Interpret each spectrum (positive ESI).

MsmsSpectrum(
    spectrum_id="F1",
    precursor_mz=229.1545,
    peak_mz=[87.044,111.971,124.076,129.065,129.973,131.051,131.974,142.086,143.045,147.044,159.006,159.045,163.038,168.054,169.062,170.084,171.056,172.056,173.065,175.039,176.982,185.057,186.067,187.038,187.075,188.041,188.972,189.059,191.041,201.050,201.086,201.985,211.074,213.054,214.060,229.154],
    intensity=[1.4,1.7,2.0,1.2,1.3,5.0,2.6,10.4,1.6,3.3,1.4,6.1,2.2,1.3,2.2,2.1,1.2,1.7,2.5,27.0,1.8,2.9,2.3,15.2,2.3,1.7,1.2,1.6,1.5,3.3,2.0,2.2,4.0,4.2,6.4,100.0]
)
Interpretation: Tentative composition C11H21N2O3+. A better scan would help confirm this. Observed at 0.3 min.

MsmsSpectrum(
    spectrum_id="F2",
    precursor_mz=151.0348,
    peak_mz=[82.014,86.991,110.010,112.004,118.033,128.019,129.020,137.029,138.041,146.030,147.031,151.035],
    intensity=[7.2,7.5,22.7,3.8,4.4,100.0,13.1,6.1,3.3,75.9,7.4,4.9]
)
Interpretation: Probably not a sample metabolite as such: magnesium adduct ion, MgC5H7N2O2+. Observed at 0.3 min.

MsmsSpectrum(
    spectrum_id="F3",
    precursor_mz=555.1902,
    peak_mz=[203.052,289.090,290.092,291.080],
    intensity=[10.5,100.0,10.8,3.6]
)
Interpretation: Tentative composition C20H36NaO16+. Observed at 0.6 min.
Peak assignments: 203.052 = C6H12NaO6+

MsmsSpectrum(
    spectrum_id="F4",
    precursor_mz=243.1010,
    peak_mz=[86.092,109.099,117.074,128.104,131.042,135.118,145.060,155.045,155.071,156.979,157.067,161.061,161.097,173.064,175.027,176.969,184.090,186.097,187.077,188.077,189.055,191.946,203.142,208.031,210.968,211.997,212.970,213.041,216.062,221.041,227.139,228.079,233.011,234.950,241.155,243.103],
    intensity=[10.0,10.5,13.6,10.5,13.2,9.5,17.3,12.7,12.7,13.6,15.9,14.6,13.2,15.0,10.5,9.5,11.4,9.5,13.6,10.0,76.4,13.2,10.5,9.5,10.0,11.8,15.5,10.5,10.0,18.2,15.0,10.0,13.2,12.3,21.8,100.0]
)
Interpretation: Tentative composition C15H15O3+. Observed at 0.4 min.

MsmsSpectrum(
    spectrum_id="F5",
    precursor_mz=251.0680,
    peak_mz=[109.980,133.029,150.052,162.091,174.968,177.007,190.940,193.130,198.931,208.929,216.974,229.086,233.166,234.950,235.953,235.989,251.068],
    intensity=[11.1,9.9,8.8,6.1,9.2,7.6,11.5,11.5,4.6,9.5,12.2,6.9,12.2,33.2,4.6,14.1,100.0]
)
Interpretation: Composition C14H12NaO3+; not identified further. This ion alone may not settle the call. Some main peaks are unassigned, so the spectrum may be mixed. Observed at 0.5 min.

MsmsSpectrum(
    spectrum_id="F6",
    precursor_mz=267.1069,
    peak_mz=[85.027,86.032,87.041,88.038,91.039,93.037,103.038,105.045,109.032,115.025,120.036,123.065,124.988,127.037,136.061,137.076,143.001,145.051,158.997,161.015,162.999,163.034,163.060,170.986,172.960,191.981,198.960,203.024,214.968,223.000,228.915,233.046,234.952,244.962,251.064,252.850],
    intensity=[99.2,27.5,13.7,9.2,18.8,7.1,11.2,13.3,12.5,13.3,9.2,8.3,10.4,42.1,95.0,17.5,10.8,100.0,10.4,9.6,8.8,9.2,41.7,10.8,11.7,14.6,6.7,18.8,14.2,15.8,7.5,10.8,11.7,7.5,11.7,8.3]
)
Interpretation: Tentative composition C10H19O8+. Some main peaks are unassigned, so the spectrum may be mixed. Observed at 0.5 min.

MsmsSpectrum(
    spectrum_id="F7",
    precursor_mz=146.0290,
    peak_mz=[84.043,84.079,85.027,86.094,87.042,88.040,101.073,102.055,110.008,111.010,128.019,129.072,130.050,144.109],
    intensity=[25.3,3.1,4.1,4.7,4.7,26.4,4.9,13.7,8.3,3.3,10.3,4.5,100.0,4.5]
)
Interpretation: Precursor loses H2O to 128.019. Fragments with one fitting formula: 88.040 C3H6NO2+. Observed at 0.3 min.

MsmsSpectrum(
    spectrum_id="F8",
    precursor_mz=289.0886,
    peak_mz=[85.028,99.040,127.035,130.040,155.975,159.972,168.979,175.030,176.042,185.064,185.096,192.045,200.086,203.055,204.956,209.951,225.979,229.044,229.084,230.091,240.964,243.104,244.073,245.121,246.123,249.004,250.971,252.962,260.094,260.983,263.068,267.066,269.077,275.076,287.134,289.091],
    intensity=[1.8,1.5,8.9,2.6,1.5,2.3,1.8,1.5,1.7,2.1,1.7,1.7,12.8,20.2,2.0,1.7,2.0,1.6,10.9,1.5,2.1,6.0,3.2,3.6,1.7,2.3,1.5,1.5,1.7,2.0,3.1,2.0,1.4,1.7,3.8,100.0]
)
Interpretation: Tentative composition C10H18NaO8+. A better scan would help confirm this. Observed at 0.4 min.

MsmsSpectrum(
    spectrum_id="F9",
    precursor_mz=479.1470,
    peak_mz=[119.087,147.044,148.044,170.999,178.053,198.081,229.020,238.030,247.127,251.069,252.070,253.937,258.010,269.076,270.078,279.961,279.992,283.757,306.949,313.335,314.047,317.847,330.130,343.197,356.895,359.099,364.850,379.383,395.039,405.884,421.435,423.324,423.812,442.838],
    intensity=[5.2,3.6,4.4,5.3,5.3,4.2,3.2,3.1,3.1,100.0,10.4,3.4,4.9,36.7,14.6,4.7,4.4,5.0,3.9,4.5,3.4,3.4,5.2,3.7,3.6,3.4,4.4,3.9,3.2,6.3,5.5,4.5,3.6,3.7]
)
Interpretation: Composition C28H24NaO6+; not identified further. A better scan would help confirm this. Observed at 0.7 min.
Peak assignments: 269.076 = C14H14NaO4+

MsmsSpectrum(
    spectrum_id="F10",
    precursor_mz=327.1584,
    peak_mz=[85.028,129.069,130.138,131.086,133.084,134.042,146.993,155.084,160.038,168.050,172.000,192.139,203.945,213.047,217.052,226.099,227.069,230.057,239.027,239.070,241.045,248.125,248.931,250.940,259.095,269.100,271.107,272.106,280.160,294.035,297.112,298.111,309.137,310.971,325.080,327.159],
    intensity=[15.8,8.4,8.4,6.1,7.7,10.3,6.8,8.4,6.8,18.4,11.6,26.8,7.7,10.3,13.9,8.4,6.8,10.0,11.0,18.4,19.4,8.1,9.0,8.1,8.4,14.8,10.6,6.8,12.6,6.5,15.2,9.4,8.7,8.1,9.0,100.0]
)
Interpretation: Composition C20H23O4+; not identified further. A better scan would help confirm this. Observed at 0.5 min.

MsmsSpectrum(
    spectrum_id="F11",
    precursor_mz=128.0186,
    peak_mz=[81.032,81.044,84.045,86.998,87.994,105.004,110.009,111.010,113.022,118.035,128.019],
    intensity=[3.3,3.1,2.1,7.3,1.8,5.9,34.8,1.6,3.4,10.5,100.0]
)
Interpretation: Precursor loses H2O to 110.009. Observed at 0.3 min.

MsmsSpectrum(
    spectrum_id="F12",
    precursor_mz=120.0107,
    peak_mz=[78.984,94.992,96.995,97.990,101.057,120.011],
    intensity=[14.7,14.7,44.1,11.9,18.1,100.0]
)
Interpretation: Tentative composition C3H6NO2S+. A better scan would help confirm this. Observed at 0.7 min.

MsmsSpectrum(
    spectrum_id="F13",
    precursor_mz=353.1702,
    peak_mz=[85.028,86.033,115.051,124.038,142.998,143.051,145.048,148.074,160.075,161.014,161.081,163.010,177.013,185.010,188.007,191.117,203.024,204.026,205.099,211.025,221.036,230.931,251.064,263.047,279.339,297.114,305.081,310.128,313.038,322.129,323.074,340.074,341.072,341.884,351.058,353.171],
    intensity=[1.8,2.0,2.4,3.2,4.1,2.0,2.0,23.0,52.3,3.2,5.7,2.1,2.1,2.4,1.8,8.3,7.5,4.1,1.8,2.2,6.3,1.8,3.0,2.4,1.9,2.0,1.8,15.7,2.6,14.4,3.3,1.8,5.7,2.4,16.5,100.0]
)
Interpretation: [M+H]+ of C17H24N2O6; a weak lead is CNCCc1c[nH]c2ccc(OC3OC(CO)C(O)C(O)C3O)cc12 or something close to it. Observed at 0.6 min.
Candidates for C17H24N2O6 [M+H]+, with the chance of each: CNCCc1c[nH]c2ccc(OC3OC(CO)C(O)C(O)C3O)cc12 0.58; CNCCc1c[nH]c2cc(OC3OC(CO)C(O)C(O)C3O)ccc12 (in silico) 0.03; none of these 0.39
Peak assignments: 115.051 = C4H7N2O2+; 124.038 = C6H6NO2+; 142.998 = C5H3O5+; 148.074 = C9H10NO+; 160.075 = C10H10NO+ (loss of C7H15NO5); 177.013 = C4H5N2O6+ (loss of C13H20); 191.117 = C11H15N2O+ (loss of C6H10O5); 211.025 = C9H7O6+ (loss of C8H18N2); 251.064 = C11H11N2O5+ (loss of C6H14O); 310.128 = C15H20NO6+ (loss of C2H5N); 322.129 = C16H20NO6+ (loss of CH5N); 353.171 = C17H25N2O6+ (precursor)

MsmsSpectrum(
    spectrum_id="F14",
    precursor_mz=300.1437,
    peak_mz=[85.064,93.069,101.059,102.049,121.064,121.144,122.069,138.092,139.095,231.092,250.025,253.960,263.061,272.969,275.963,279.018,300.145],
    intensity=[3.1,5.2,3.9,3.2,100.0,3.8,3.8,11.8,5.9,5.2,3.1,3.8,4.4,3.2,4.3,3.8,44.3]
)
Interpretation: Ion C14H22NO6+, likely [M+H]+ of C14H21NO6; structure open. A better scan would help confirm this. Observed at 0.3 min.
Candidates for C14H21NO6 [M+H]+, with the chance of each: NCCc1ccc(OC2OC(CO)C(O)C(O)C2O)cc1 (in silico) 0.13; none of these 0.87
Peak assignments: 93.069 = C7H9+; 121.064 = C8H9O+ (loss of C6H13NO5); 138.092 = C8H12NO+ (loss of C6H10O5); 300.145 = C14H22NO6+ (precursor)

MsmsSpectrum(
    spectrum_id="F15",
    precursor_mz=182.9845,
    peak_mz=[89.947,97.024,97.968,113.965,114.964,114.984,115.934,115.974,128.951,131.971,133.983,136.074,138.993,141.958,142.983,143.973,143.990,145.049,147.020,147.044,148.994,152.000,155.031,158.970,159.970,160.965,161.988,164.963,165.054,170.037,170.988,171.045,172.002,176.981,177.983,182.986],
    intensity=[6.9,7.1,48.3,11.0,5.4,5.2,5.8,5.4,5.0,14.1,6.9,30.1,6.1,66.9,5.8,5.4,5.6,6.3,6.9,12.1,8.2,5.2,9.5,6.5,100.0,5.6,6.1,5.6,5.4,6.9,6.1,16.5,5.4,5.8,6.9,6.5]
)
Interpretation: Likely inorganic or metal-containing ion. Observed at 0.5 min.

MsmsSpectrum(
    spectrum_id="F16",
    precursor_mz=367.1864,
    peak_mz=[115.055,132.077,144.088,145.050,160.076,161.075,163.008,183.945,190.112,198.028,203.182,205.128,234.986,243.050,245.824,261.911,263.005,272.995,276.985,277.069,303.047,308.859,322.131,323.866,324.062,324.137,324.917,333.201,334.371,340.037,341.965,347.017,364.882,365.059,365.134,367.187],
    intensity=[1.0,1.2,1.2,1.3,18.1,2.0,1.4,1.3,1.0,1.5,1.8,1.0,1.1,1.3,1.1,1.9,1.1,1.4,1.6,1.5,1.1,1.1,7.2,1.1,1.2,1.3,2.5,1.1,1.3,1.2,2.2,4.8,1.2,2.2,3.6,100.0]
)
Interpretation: Composition C18H27N2O6+; not identified further. A better scan would help confirm this. Observed at 0.7 min.

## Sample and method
Organism: Citrus sinensis
Acquired on: maXis 4G
Preparation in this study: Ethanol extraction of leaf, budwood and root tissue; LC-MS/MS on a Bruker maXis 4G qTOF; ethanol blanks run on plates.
Run details: disease rating: 5; genotype: rootstock Swingle; extract: ethanol; health: Sick; material: Roots; setting: orchard grove; strain: Hamlin scion
Dataset: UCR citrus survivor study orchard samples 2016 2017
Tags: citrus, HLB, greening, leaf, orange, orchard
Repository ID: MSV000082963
